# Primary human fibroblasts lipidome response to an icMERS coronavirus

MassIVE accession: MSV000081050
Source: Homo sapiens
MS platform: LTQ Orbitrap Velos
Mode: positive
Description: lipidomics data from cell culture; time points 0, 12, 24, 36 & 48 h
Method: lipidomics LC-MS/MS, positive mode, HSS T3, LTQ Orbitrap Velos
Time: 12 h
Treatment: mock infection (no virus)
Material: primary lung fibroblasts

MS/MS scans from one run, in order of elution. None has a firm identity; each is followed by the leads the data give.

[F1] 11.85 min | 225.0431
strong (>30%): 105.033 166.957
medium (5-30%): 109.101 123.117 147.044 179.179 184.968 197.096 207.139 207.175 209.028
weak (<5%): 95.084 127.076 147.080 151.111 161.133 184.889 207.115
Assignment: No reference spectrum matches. No formula scored well.

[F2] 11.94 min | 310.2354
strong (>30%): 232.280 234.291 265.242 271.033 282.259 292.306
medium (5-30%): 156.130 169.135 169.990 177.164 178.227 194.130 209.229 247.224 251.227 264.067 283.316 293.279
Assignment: Best ion formula, uncertain: C16H33NNaO3+. This ion alone may not settle the call. Some main peaks are unassigned, so the spectrum may be mixed.

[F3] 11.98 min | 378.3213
strong (>30%): 289.089 361.294 [C20H41O5+]
medium (5-30%): 145.052 217.146 360.416
weak (<5%): 73.023
Assignment: Best ion formula, uncertain: C20H44NO5+.

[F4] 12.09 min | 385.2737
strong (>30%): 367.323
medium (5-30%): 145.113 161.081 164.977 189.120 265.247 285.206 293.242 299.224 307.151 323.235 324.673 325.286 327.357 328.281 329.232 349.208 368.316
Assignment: Best ion formula, uncertain: C25H37O3+. A better scan would help confirm this. Some main peaks are unassigned, so the spectrum may be mixed.

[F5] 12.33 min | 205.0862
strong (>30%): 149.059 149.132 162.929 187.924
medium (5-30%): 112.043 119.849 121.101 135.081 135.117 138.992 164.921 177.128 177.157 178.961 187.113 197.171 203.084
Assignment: Best ion formula, uncertain: C12H13O3+. This spectrum alone may not be enough to confirm it.

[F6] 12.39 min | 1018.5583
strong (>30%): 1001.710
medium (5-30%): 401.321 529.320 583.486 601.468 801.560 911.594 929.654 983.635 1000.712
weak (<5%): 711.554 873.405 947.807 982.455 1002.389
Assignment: Best ion formula, uncertain: C50H84NO20+. A better scan would help confirm this. Some main peaks are unassigned, so the spectrum may be mixed.

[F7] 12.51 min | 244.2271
strong (>30%): 128.953 226.216 [C14H28NO+] 227.201 [C14H27O2+] 244.227 [C14H30NO2+ (precursor)]
medium (5-30%): 95.085 [C7H11+] 122.952 214.216 [C13H28NO+] 220.946
Assignment: [M+H]+ of C14H29NO2; a weak lead is N-lauroylethanolamine, CCCCCCCCCCCC(=O)NCCO or something close to it.
Possible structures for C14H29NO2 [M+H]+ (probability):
  N-lauroylethanolamine, CCCCCCCCCCCC(=O)NCCO (28%)
  N-(3-hydroxypropyl)undecanamide, CCCCCCCCCCC(=O)NCCCO (3%)
  something else (69%)

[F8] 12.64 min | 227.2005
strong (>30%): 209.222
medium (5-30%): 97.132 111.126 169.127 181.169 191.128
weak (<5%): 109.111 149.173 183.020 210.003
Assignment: Ion formula C14H27O2+; adduct and structure open. A better scan would help confirm this. Some main peaks are unassigned, so the spectrum may be mixed.

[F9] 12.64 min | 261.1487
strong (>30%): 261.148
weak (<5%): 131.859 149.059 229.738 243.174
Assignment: Best ion formula, uncertain: C16H21O3+.

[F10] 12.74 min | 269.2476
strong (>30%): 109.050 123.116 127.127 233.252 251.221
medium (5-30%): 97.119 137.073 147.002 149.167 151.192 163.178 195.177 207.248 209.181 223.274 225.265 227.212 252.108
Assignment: Ion formula C17H33O2+; adduct and structure open. A better scan would help confirm this. Some main peaks are unassigned, so the spectrum may be mixed.

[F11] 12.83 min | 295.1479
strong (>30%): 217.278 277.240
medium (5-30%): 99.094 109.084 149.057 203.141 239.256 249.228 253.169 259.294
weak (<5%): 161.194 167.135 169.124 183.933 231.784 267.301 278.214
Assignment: Best ion formula, uncertain: C23H19+. A better scan would help confirm this. Some main peaks are unassigned, so the spectrum may be mixed.

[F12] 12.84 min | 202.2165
strong (>30%): 202.217 [C12H28NO+ (precursor)]
medium (5-30%): 142.159 [C9H20N+]
weak (<5%): 128.953 184.205
Assignment: Ion C12H28NO+, likely [M+H]+ of C12H27NO; structure open.

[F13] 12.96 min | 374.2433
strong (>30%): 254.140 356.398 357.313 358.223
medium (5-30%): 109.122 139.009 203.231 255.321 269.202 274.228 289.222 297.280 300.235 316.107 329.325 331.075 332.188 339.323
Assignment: Best ion formula, uncertain: C21H32N3O3+. This ion alone may not settle the call. Some main peaks are unassigned, so the spectrum may be mixed.

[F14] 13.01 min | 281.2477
strong (>30%): 245.225 [C18H29+] 263.238 [C18H31O+]
medium (5-30%): 197.250 205.161 207.075 223.274 225.199 235.294
weak (<5%): 80.990 123.046 149.156 150.108 151.056 171.217 179.203 219.157 239.053 264.217
Assignment: Ion C18H33O2+, likely [M+H]+ of C18H32O2; structure open.

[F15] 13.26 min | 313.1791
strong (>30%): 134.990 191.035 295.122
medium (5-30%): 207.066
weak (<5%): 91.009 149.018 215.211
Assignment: Ion formula C20H25O3+; adduct and structure open. A better scan would help confirm this. Some main peaks are unassigned, so the spectrum may be mixed.

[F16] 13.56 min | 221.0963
strong (>30%): 221.096 [C16H13O+ (precursor)]
medium (5-30%): 193.101 [C15H13+]
weak (<5%): 115.054 [C9H7+] 135.080 143.049 [C10H7O+] 143.085 147.080 151.076 160.926 162.930 165.054 165.091 175.112 178.078 [C14H10+•] 179.108 193.123 203.086 [C16H11+] 203.143
Assignment: Best ion formula, uncertain: C16H13O+.

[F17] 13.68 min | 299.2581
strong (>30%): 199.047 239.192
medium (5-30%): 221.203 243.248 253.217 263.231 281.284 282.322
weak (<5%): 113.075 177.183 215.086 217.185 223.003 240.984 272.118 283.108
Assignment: Best ion formula, uncertain: C18H35O3+. A better scan would help confirm this. Some main peaks are unassigned, so the spectrum may be mixed.

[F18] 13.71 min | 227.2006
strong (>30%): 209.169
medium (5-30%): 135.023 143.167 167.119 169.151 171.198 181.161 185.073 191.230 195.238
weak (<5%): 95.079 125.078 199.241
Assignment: Ion formula C14H27O2+; adduct and structure open. A better scan would help confirm this. Some main peaks are unassigned, so the spectrum may be mixed.

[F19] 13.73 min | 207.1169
strong (>30%): 91.054 [C7H7+] 129.070 [C10H9+] 207.116 [C16H15+ (precursor)]
medium (5-30%): 164.930
weak (<5%): 123.117 151.148 165.113 179.085
Assignment: Best ion formula, uncertain: C16H15+.

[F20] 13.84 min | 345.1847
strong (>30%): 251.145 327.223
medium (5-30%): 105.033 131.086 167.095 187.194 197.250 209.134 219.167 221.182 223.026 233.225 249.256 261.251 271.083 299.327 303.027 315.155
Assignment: Best ion formula, uncertain: C24H25O2+. A better scan would help confirm this. Some main peaks are unassigned, so the spectrum may be mixed.

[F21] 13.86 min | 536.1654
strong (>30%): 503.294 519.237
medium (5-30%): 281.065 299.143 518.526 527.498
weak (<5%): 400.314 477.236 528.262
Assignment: Likely siloxane background ion. A better scan would help confirm this.

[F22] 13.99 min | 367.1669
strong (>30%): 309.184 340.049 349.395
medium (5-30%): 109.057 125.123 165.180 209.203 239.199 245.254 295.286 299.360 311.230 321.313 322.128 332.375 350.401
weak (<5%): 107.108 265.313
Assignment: Best ion formula, uncertain: C24H24NaO2+. This ion alone may not settle the call. Some main peaks are unassigned, so the spectrum may be mixed.

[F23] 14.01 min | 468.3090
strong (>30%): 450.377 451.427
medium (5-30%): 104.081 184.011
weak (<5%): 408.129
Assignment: Best ion formula, uncertain: C22H47NO7P+. A better scan would help confirm this. Some main peaks are unassigned, so the spectrum may be mixed.

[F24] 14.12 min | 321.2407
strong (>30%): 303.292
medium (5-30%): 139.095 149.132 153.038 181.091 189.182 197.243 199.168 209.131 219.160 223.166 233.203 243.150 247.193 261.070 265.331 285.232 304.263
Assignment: Best ion formula, uncertain: C18H34NaO3+. A better scan would help confirm this. Some main peaks are unassigned, so the spectrum may be mixed.

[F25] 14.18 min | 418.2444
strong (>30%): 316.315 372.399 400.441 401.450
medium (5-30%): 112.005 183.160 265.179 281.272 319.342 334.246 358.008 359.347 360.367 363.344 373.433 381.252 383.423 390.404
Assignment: Ion formula C21H32N5O4+; adduct and structure open. A better scan would help confirm this. Some main peaks are unassigned, so the spectrum may be mixed.
